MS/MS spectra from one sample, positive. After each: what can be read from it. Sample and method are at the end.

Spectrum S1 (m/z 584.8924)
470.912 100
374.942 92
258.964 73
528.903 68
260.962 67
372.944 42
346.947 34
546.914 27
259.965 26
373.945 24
Reads as inorganic or metal-containing ion. RT = 57 s

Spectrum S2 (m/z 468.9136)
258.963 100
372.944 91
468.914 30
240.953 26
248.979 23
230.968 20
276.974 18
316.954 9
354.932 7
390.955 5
Reads as inorganic or metal-containing ion. RT = 58 s

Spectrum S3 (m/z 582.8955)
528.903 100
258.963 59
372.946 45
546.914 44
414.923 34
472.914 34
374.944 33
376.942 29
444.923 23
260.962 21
Reads as inorganic or metal-containing ion. RT = 64 s

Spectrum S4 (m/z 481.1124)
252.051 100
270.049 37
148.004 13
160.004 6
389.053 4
Ion formula probably C12H30N2NaO12S2+. Another ion of the same compound would help confirm this. RT = 72 s

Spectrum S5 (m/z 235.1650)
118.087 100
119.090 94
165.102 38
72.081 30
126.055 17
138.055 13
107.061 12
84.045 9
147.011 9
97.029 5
Ion formula probably C10H23N2O4+. RT = 81 s

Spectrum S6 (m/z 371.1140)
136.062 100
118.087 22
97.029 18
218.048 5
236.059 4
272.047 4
Tentatively s-adenosyl-l-cysteine, Nc1ncnc2c1ncn2C1OC(CSCC(N)C(=O)O)C(O)C1O (C13H18N6O5S, [M+H]+). Class: 5'-deoxyribonucleosides. RT = 84 s.
Chance of each structure for C13H18N6O5S [M+H]+: s-adenosyl-l-cysteine, Nc1ncnc2c1ncn2C1OC(CSCC(N)C(=O)O)C(O)C1O: 69% | not listed: 31%

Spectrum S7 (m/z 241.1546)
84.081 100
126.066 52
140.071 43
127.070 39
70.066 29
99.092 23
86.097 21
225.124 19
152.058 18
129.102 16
Likely formula C12H20N2O3 ([M+H]+, ion C12H21N2O3+). RT = 103 s.
Chance of each structure for C12H20N2O3 [M+H]+: O=C(NC1(C(=O)O)CCCC1)C1CCCCN1: 15% | 6-amino-2-(hex-5-ynoylamino)hexanoic acid, C#CCCCC(=O)NC(CCCCN)C(=O)O: 8% | not listed: 77%

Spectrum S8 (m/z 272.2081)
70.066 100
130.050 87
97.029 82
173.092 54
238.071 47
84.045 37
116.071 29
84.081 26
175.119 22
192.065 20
No confident formula. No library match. RT = 104 s

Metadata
Organism: Streptomyces cattleya
Acquired on: Q Exactive
This injection: medium: R5A; genotype: wild type; extract: methanol
Dataset: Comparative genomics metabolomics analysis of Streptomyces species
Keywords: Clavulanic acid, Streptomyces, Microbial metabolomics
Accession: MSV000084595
